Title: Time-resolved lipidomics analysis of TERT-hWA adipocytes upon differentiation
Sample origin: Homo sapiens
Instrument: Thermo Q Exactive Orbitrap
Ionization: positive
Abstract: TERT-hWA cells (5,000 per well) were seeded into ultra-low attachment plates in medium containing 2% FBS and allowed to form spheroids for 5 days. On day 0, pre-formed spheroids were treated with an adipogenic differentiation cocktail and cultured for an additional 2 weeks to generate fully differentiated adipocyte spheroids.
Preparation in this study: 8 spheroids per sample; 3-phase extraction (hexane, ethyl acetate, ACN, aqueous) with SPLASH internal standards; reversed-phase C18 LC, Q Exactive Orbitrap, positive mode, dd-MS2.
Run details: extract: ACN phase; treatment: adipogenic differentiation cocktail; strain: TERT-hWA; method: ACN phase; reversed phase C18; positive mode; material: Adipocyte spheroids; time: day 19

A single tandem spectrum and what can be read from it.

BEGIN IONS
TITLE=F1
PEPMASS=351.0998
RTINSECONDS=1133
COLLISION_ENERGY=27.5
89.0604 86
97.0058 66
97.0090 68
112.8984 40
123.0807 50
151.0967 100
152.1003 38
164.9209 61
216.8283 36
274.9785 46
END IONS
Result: Composition C19H20KO4+; not identified further. This ion alone may not settle the call. The spectrum may be mixed.
